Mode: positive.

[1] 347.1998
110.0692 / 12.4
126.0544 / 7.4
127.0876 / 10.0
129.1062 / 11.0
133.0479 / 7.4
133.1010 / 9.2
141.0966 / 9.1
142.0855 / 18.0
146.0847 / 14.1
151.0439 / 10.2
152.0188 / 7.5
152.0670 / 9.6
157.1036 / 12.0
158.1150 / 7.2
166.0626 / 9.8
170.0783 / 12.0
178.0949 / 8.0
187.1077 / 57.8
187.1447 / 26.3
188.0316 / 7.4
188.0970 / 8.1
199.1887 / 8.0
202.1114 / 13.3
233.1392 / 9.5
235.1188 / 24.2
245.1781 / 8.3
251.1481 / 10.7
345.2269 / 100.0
Fragments with one fitting formula: 133.1010 C10H13+, 127.0876 C6H11N2O+. RT 2.9 min.

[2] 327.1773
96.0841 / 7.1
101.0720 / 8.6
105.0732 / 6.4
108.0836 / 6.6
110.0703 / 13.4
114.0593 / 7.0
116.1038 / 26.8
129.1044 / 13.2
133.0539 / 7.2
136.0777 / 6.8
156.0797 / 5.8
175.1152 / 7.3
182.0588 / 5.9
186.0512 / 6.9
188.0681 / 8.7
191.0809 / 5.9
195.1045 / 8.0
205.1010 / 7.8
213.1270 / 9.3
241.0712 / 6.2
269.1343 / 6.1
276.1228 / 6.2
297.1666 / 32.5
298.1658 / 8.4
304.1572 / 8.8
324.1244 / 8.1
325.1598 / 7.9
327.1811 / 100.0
Fragments with one fitting formula: 101.0720 C4H9N2O+. RT 2.7 min.

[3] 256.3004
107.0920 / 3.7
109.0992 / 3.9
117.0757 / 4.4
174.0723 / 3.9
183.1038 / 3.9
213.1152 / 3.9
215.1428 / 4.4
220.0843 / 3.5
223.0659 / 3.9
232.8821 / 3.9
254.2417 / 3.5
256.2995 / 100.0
Tentative composition C17H38N+. A better scan would help confirm this. RT 6.3 min.

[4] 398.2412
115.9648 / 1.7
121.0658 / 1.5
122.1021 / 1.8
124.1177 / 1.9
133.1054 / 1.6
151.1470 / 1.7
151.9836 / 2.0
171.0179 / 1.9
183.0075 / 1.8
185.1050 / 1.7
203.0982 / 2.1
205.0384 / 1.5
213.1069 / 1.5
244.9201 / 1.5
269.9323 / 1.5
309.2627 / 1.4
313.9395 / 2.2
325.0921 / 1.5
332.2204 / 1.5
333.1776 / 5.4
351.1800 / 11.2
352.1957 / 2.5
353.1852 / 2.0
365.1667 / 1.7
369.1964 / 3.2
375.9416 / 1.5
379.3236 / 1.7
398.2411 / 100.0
Tentative composition C21H33N3NaO3+. This ion alone may not settle the call. RT 5.3 min.

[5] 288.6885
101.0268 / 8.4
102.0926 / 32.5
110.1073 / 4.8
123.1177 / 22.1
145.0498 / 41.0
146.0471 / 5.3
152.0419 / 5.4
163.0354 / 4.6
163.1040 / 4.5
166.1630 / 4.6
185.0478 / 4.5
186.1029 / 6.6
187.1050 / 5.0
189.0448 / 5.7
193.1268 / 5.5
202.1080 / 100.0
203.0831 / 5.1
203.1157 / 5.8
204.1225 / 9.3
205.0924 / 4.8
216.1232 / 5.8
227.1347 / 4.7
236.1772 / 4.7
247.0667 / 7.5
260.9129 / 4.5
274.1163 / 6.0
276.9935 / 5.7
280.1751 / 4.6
No confident match or formula. RT 4.0 min.

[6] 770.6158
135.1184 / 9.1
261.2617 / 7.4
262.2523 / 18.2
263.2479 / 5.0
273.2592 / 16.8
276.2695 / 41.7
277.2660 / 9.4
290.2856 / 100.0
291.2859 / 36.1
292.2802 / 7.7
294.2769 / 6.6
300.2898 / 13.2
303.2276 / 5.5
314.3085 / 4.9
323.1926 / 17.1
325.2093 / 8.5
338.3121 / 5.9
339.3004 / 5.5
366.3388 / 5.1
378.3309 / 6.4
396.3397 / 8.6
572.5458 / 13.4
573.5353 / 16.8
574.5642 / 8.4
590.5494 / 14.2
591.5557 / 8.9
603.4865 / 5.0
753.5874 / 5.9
Likely the lipid HexCer 38:2;O3 (C44H83NO9, [M+H]+). RT 9.5 min.
Assigned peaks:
- 753.5874 C44H81O9+ loss of NH3
- 603.4865 C34H67O8+
- 591.5557 C42H71O+
- 590.5494 C38H72NO3+
- 572.5458 C38H70NO2+
- 366.3388 C23H44NO2+
- 314.3085 C19H40NO2+
- 300.2898 C18H38NO2+
- 290.2856 C20H36N+
- 276.2695 C19H34N+
- 273.2592 C20H33+
- 262.2523 C18H32N+
- 135.1184 C10H15+

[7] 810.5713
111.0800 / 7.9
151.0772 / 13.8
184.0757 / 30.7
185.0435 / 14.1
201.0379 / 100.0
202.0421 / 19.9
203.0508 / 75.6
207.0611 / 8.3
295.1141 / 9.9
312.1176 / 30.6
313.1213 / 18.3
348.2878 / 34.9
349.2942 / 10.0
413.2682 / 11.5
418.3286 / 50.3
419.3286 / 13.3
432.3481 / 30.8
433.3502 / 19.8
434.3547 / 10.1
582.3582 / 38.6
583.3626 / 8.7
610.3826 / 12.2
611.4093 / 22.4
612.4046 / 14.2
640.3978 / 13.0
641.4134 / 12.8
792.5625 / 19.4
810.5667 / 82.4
Losses from the precursor: H2O to 792.5625. RT 8.4 min.

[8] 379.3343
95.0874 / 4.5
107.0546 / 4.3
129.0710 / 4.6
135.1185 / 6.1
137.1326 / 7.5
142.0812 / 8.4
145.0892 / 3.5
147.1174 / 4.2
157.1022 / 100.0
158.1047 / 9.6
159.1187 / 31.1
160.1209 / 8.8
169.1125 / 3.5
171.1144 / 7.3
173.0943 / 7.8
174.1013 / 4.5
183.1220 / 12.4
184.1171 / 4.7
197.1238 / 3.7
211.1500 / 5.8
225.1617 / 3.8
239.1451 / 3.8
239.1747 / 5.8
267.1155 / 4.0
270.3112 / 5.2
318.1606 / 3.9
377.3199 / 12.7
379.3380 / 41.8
Tentative composition C28H43+. A better scan would help confirm this. RT 8.2 min.
Assigned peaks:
- 379.3380 C28H43+ precursor
- 211.1500 C16H19+
- 157.1022 C12H13+
- 147.1174 C11H15+
- 137.1326 C10H17+
- 129.0710 C10H9+

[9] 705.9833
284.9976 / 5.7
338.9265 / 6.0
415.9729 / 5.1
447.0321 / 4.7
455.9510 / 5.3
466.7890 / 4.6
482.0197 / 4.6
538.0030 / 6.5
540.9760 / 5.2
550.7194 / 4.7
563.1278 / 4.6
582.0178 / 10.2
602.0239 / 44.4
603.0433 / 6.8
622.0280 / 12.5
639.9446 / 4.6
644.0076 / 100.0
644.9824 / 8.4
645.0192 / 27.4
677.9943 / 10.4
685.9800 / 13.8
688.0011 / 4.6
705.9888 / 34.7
Losses from the precursor: HF to 685.9800, CO to 677.9943. RT 13.8 min.

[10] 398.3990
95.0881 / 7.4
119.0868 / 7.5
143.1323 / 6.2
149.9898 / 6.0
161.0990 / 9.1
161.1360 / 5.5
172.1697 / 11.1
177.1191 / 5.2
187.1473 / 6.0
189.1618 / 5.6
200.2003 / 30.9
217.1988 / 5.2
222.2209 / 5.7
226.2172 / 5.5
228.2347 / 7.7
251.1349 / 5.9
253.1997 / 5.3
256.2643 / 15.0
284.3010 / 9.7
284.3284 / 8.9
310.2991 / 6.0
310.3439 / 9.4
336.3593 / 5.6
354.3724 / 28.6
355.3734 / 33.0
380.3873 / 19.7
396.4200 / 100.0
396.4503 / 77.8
Tentative composition C25H52NO2+. Much of the strong signal is not assigned to this ion. RT 9.3 min.

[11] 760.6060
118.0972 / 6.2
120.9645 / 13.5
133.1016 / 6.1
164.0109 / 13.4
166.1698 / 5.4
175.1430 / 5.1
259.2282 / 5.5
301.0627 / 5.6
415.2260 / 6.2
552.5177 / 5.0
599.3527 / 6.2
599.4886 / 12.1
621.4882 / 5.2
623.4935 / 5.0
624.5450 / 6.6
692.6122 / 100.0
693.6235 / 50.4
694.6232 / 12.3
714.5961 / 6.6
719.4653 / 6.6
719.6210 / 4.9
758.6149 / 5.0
Fragments with one fitting formula: 133.1016 C10H13+, 118.0972 C4H12N3O+. RT 12.0 min.

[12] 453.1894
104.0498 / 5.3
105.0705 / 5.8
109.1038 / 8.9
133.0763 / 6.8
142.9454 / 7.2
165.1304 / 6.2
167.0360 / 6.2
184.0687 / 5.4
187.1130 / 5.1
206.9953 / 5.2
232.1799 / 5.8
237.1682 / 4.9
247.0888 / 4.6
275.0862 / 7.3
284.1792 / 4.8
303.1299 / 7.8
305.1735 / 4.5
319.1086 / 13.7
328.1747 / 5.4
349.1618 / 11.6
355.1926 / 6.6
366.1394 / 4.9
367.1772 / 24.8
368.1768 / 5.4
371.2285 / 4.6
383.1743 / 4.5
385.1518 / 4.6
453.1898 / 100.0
Fragments with one fitting formula: 133.0763 C8H9N2+, 105.0705 C8H9+, 104.0498 C7H6N+. RT 5.1 min.

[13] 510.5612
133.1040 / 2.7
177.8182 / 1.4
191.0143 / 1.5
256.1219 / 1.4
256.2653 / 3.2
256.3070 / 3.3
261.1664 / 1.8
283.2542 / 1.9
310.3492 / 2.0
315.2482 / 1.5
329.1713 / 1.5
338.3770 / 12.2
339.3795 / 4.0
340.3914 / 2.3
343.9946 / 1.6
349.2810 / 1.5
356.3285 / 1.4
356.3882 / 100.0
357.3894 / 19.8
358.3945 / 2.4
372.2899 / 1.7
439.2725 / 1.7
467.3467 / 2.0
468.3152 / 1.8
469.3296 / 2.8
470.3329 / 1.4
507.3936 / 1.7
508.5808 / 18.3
Candidate ion formulas, none certain: C34H72NO+ (39% of fragment height). RT 9.1 min.

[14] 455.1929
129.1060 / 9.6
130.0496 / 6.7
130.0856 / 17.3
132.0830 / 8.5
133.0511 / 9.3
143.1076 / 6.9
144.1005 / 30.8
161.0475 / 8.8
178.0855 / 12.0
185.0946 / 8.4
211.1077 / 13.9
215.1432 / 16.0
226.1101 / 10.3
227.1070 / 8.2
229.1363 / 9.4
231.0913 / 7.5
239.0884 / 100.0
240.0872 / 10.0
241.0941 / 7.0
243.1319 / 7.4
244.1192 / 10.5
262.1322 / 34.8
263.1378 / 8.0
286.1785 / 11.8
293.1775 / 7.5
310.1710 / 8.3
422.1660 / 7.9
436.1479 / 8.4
Fragments with one fitting formula: 143.1076 C8H15O2+, 130.0496 C5H8NO3+. RT 3.0 min.

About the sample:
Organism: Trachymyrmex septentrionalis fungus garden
MS platform: maXis
Sample: method: C18 reversed phase, ESI positive, maXis Q-TOF; extract: dichloromethane:methanol 2:1; material: fungus garden
Project: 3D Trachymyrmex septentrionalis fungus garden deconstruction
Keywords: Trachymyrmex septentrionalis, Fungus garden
